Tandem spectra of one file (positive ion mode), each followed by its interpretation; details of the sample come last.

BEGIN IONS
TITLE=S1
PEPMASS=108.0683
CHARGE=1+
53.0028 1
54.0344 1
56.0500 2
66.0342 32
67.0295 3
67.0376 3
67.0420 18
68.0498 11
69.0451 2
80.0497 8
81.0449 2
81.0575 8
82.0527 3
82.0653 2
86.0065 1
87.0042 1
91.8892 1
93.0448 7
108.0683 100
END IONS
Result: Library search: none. Formula: undetermined. Mass differences fit HCN to 81.0575. Small ions: 93.0448 C5H5N2+, 81.0449 C4H5N2+, 80.0497 C5H6N+, 69.0451 C3H5N2+, 68.0498 C4H6N+, 67.0295 C3H3N2+, 66.0342 C4H4N+. RT = 7.2 min

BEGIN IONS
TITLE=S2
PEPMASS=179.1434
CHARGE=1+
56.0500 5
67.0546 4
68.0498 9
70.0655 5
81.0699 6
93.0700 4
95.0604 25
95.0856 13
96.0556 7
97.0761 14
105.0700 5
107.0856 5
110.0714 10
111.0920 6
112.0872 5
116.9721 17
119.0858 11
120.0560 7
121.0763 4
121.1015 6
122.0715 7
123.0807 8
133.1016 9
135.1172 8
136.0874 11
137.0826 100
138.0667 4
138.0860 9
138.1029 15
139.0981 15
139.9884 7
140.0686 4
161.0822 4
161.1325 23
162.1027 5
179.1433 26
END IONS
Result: C12H19O+; most likely C12H18O as [M+H]+. No structure assigned. Much of the strong signal is not assigned to this ion. RT = 7.2 min

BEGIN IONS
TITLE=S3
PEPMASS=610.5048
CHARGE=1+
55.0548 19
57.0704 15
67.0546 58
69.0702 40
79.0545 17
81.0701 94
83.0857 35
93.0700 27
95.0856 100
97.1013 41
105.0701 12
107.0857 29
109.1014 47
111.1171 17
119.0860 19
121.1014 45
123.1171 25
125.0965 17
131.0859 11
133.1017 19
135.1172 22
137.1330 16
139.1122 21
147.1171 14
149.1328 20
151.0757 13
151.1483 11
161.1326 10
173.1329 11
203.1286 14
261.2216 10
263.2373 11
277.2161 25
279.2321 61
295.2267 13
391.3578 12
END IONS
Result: Tentatively the lipid FA 36:4;O4 (C36H64O6, [M+NH4]+). RT = 7.2 min.
Peak assignments: m/z 391.3578 C26H47O2+; m/z 295.2267 C18H31O3+; m/z 279.2321 C18H31O2+; m/z 277.2161 C18H29O2+; m/z 263.2373 C18H31O+; m/z 261.2216 C18H29O+; m/z 203.1286 C10H19O4+; m/z 173.1329 C13H17+; m/z 161.1326 C12H17+; m/z 151.1483 C11H19+; m/z 151.0757 C9H11O2+; m/z 149.1328 C11H17+; m/z 147.1171 C11H15+; m/z 139.1122 C9H15O+; m/z 137.1330 C10H17+; m/z 135.1172 C10H15+; m/z 133.1017 C10H13+; m/z 131.0859 C10H11+; m/z 125.0965 C8H13O+; m/z 123.1171 C9H15+; m/z 121.1014 C9H13+; m/z 119.0860 C9H11+; m/z 111.1171 C8H15+; m/z 109.1014 C8H13+; m/z 107.0857 C8H11+; m/z 105.0701 C8H9+; m/z 97.1013 C7H13+; m/z 95.0856 C7H11+; m/z 93.0700 C7H9+; m/z 83.0857 C6H11+; m/z 81.0701 C6H9+; m/z 79.0545 C6H7+; m/z 69.0702 C5H9+; m/z 67.0546 C5H7+; m/z 57.0704 C4H9+; m/z 55.0548 C4H7+

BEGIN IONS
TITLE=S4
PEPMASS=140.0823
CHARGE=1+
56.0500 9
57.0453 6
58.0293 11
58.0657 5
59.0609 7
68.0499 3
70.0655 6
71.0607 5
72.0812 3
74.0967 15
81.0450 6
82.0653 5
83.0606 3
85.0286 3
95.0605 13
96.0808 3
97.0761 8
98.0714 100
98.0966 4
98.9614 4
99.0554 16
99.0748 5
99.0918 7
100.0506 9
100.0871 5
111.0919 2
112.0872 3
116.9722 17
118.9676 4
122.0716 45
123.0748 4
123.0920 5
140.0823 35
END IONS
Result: C6H10N3O+; most likely C6H9N3O as [M+H]+. No structure assigned. RT = 7.2 min.
Peak assignments: m/z 140.0823 precursor; m/z 122.0716 C6H8N3+ (loss of H2O); m/z 100.0506 C3H6N3O+ (loss of C3H4); m/z 99.0554 C4H7N2O+ (loss of C2H3N); m/z 98.0714 C4H8N3+ (loss of C2H2O); m/z 97.0761 C5H9N2+ (loss of HNCO); m/z 95.0605 C5H7N2+ (loss of CH3NO); m/z 82.0653 C5H8N+ (loss of CH2N2O); m/z 81.0450 C4H5N2+ (loss of C2H5NO); m/z 71.0607 C3H7N2+ (loss of C3H3NO); m/z 70.0655 C4H8N+ (loss of C2H2N2O); m/z 59.0609 C2H7N2+ (loss of C4H3NO); m/z 58.0657 C3H8N+ (loss of C3H2N2O); m/z 58.0293 C2H4NO+ (loss of C4H6N2); m/z 57.0453 C2H5N2+ (loss of C4H5NO); m/z 56.0500 C3H6N+ (loss of C3H4N2O)

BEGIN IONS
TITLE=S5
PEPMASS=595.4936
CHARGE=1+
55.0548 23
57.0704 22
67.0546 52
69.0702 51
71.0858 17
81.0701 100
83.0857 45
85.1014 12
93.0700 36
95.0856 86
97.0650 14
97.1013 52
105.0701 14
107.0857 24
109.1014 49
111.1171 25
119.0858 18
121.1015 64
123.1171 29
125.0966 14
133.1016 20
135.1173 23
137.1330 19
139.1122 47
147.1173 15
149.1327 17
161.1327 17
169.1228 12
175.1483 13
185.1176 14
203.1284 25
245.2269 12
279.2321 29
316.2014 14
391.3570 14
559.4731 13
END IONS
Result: Ion formula probably C36H67O6+. RT = 7.2 min.
Peak assignments: m/z 559.4731 C36H63O4+ (loss of 2 H2O); m/z 391.3570 C26H47O2+; m/z 279.2321 C18H31O2+; m/z 245.2269 C18H29+; m/z 203.1284 C10H19O4+; m/z 185.1176 C10H17O3+; m/z 175.1483 C13H19+; m/z 169.1228 C10H17O2+; m/z 161.1327 C12H17+; m/z 149.1327 C11H17+; m/z 147.1173 C11H15+; m/z 139.1122 C9H15O+; m/z 137.1330 C10H17+; m/z 135.1173 C10H15+; m/z 133.1016 C10H13+; m/z 125.0966 C8H13O+; m/z 123.1171 C9H15+; m/z 121.1015 C9H13+; m/z 119.0858 C9H11+; m/z 111.1171 C8H15+; m/z 109.1014 C8H13+; m/z 107.0857 C8H11+; m/z 105.0701 C8H9+; m/z 97.1013 C7H13+; m/z 97.0650 C6H9O+; m/z 95.0856 C7H11+; m/z 93.0700 C7H9+; m/z 85.1014 C6H13+; m/z 83.0857 C6H11+; m/z 81.0701 C6H9+; m/z 71.0858 C5H11+; m/z 69.0702 C5H9+; m/z 67.0546 C5H7+; m/z 57.0704 C4H9+; m/z 55.0548 C4H7+

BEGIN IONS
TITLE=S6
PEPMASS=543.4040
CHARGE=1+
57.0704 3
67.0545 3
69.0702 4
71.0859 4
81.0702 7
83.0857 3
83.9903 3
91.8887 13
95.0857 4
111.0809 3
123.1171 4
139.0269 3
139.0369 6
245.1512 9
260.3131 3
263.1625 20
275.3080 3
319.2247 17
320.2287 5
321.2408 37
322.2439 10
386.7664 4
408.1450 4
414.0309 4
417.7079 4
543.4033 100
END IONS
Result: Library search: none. Formula: undetermined. Small ions: 123.1171 C9H15+, 111.0809 C7H11O+, 95.0857 C7H11+, 83.0857 C6H11+, 81.0702 C6H9+, 71.0859 C5H11+, 69.0702 C5H9+, 67.0545 C5H7+, 57.0704 C4H9+. RT = 7.3 min

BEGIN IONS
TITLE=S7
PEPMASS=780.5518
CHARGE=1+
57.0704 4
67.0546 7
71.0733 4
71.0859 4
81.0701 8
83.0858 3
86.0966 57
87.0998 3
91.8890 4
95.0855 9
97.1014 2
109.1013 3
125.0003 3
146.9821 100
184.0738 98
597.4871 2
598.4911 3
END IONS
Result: Ion formula probably C44H79NO8P+. Likely class: Glycerophospholipids. RT = 7.3 min.
Peak assignments: m/z 184.0738 C5H15NO4P+; m/z 95.0855 C7H11+; m/z 86.0966 C5H12N+; m/z 81.0701 C6H9+; m/z 71.0859 C5H11+; m/z 67.0546 C5H7+; m/z 57.0704 C4H9+

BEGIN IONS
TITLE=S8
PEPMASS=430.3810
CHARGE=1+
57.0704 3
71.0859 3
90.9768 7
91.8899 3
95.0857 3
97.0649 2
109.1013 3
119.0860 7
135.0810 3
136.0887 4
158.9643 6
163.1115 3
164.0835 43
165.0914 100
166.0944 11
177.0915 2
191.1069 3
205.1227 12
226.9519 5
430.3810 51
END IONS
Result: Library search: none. Formula: undetermined. Small ions: 165.0914 C10H13O2+, 119.0860 C9H11+. RT = 7.3 min

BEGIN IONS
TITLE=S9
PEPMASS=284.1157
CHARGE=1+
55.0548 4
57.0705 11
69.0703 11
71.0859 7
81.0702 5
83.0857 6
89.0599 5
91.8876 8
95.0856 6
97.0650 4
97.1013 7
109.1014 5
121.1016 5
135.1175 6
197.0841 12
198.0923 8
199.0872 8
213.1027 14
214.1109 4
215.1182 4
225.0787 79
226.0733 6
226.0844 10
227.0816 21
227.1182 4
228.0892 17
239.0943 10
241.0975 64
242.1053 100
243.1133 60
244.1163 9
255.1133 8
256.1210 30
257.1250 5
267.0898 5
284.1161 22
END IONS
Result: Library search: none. Formula candidates: C13H19ClN3O2+ (score 0.18, explains 73%). Mass differences fit CO to 256.1210, C2H2O to 242.1053. Small ions: 135.1175 C10H15+, 121.1016 C9H13+, 97.1013 C7H13+, 95.0856 C7H11+, 83.0857 C6H11+, 81.0702 C6H9+, 71.0859 C5H11+, 69.0703 C5H9+. RT = 7.3 min

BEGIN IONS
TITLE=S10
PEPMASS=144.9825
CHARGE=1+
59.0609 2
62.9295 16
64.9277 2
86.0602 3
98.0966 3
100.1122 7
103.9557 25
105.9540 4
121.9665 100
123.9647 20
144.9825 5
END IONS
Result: Likely inorganic or metal-containing ion. RT = 7.3 min

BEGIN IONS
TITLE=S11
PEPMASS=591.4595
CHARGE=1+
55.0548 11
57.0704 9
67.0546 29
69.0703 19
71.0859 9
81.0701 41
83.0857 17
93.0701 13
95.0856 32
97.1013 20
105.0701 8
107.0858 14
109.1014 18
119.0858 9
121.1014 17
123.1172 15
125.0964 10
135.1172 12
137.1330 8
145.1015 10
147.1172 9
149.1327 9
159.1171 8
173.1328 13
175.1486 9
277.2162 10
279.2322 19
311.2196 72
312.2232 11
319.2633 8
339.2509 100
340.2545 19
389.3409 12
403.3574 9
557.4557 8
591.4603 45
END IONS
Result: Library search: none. Formula: undetermined. Small ions: 173.1328 C13H17+, 159.1171 C12H15+, 149.1327 C11H17+, 147.1172 C11H15+, 145.1015 C11H13+, 137.1330 C10H17+, 135.1172 C10H15+, 125.0964 C8H13O+, 123.1172 C9H15+, 121.1014 C9H13+, 119.0858 C9H11+, 109.1014 C8H13+, 107.0858 C8H11+, 105.0701 C8H9+, 97.1013 C7H13+, 95.0856 C7H11+, 93.0701 C7H9+, 83.0857 C6H11+, 81.0701 C6H9+, 71.0859 C5H11+, 69.0703 C5H9+, 67.0546 C5H7+, 57.0704 C4H9+. RT = 7.3 min

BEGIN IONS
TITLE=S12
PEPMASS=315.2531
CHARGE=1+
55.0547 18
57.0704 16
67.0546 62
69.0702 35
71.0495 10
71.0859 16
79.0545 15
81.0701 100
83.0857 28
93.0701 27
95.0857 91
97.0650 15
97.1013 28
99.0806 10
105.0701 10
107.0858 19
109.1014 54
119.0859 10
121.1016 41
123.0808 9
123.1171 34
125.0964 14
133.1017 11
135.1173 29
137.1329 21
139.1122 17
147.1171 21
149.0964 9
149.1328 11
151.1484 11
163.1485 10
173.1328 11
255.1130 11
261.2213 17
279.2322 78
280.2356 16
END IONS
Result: Tentatively the lipid FA 18:1;O2 (C18H34O4, [M+H]+). RT = 7.3 min.
Peak assignments: m/z 279.2322 C18H31O2+ (loss of 2 H2O); m/z 261.2213 C18H29O+ (loss of 3 H2O); m/z 173.1328 C13H17+; m/z 163.1485 C12H19+; m/z 151.1484 C11H19+; m/z 149.1328 C11H17+; m/z 149.0964 C10H13O+; m/z 147.1171 C11H15+; m/z 139.1122 C9H15O+; m/z 137.1329 C10H17+; m/z 135.1173 C10H15+; m/z 133.1017 C10H13+; m/z 125.0964 C8H13O+; m/z 123.1171 C9H15+; m/z 123.0808 C8H11O+; m/z 121.1016 C9H13+; m/z 119.0859 C9H11+; m/z 109.1014 C8H13+; m/z 107.0858 C8H11+; m/z 105.0701 C8H9+; m/z 99.0806 C6H11O+; m/z 97.1013 C7H13+; m/z 97.0650 C6H9O+; m/z 95.0857 C7H11+; m/z 93.0701 C7H9+; m/z 83.0857 C6H11+; m/z 81.0701 C6H9+; m/z 79.0545 C6H7+; m/z 71.0859 C5H11+; m/z 71.0495 C4H7O+; m/z 69.0702 C5H9+; m/z 67.0546 C5H7+; m/z 57.0704 C4H9+; m/z 55.0547 C4H7+

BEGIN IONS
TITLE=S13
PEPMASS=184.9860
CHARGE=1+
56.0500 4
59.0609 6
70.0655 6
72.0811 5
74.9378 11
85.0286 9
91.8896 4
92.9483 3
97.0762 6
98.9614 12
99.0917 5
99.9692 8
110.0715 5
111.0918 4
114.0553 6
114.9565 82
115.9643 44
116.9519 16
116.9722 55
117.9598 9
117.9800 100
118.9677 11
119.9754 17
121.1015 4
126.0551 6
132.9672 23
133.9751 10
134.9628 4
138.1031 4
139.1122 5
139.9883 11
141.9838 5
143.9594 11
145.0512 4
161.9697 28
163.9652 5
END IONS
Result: Likely inorganic or metal-containing ion. This scan alone may not settle the call. RT = 7.3 min

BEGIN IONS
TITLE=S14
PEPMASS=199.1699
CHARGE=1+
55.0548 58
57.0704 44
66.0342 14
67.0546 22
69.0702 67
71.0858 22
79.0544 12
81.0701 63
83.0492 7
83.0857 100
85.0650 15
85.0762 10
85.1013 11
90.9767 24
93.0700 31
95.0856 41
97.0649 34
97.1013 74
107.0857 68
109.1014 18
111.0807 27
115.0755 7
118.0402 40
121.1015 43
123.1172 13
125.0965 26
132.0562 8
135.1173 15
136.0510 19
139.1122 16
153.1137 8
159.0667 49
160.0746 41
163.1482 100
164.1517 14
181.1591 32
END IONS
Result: [M+H]+ of C12H22O2; probably 5-Dodecanolide, CCCCCCCC1CCCC(=O)O1 or a near isomer. RT = 7.3 min.
Candidates, with the chance of each: 5-Dodecanolide, CCCCCCCC1CCCC(=O)O1 as [M+H]+, p=0.37; gamma-Dodecalactone, CCCCCCCCC1CCC(=O)O1 as [M+H]+, p=0.13; 7-Hexyloxepan-2-one, CCCCCCC1CCCCC(=O)O1 as [M+H]+, p=0.08; hydroxydodecanoate, CC(O)CCCCCCCCCC(=O)O as [M+H-H2O]+, p=0.03; other, p=0.39
Peak assignments: m/z 181.1591 C12H21O+ (loss of H2O); m/z 163.1482 C12H19+ (loss of 2 H2O); m/z 139.1122 C9H15O+ (loss of C3H8O); m/z 135.1173 C10H15+ (loss of C2H8O2); m/z 125.0965 C8H13O+ (loss of C4H10O); m/z 123.1172 C9H15+ (loss of C3H8O2); m/z 121.1015 C9H13+ (loss of C3H10O2); m/z 115.0755 C6H11O2+ (loss of C6H12); m/z 111.0807 C7H11O+ (loss of C5H12O); m/z 109.1014 C8H13+ (loss of C4H10O2); m/z 107.0857 C8H11+ (loss of C4H12O2); m/z 97.1013 C7H13+; m/z 97.0649 C6H9O+; m/z 95.0856 C7H11+; m/z 93.0700 C7H9+; m/z 85.1013 C6H13+; m/z 85.0650 C5H9O+; m/z 83.0857 C6H11+; m/z 83.0492 C5H7O+; m/z 81.0701 C6H9+; m/z 79.0544 C6H7+; m/z 71.0858 C5H11+; m/z 69.0702 C5H9+; m/z 67.0546 C5H7+; m/z 57.0704 C4H9+; m/z 55.0548 C4H7+

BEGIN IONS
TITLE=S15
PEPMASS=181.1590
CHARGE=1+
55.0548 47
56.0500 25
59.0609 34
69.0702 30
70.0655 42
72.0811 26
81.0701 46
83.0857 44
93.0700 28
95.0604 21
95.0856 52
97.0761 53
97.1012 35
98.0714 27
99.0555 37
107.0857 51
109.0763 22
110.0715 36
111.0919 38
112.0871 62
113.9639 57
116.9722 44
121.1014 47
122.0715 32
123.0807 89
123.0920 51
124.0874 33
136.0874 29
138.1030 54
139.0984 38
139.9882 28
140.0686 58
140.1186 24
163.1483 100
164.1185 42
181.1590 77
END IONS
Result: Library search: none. Formula: undetermined. Mass differences fit H2O to 163.1483. Small ions: 163.1483 C12H19+, 140.1186 C7H14N3+, 138.1030 C7H12N3+, 124.0874 C6H10N3+, 123.0920 C7H11N2+, 123.0807 C8H11O+, 121.1014 C9H13+, 112.0871 C5H10N3+, 111.0919 C6H11N2+, 110.0715 C5H8N3+, 109.0763 C6H9N2+, 107.0857 C8H11+, 97.1012 C7H13+, 95.0856 C7H11+, 93.0700 C7H9+, 83.0857 C6H11+, 81.0701 C6H9+, 69.0702 C5H9+, 55.0548 C4H7+. Often a marker: 110.0715 (histidine immonium); isomers are possible. RT = 7.4 min

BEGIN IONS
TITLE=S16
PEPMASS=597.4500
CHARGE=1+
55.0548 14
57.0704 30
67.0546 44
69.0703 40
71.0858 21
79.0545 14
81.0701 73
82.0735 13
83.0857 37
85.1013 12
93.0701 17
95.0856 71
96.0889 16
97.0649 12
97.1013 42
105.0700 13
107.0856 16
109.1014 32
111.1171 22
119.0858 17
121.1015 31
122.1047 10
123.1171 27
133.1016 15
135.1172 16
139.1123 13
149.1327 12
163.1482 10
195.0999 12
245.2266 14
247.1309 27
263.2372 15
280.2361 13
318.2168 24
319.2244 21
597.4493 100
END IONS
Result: Ion formula probably C36H62NaO5+. This ion alone may not settle the call. RT = 7.4 min.
Peak assignments: m/z 597.4493 precursor; m/z 319.2244 C18H32NaO3+; m/z 263.2372 C18H31O+; m/z 247.1309 C13H20NaO3+; m/z 245.2266 C18H29+; m/z 195.0999 C9H16NaO3+; m/z 163.1482 C12H19+; m/z 149.1327 C11H17+; m/z 139.1123 C9H15O+; m/z 135.1172 C10H15+; m/z 133.1016 C10H13+; m/z 123.1171 C9H15+; m/z 121.1015 C9H13+; m/z 119.0858 C9H11+; m/z 111.1171 C8H15+; m/z 109.1014 C8H13+; m/z 107.0856 C8H11+; m/z 105.0700 C8H9+; m/z 97.1013 C7H13+; m/z 97.0649 C6H9O+; m/z 95.0856 C7H11+; m/z 93.0701 C7H9+; m/z 85.1013 C6H13+; m/z 83.0857 C6H11+; m/z 81.0701 C6H9+; m/z 79.0545 C6H7+; m/z 71.0858 C5H11+; m/z 69.0703 C5H9+; m/z 67.0546 C5H7+; m/z 57.0704 C4H9+; m/z 55.0548 C4H7+

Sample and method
Species: Homo sapiens
Acquired on: Q Exactive
Study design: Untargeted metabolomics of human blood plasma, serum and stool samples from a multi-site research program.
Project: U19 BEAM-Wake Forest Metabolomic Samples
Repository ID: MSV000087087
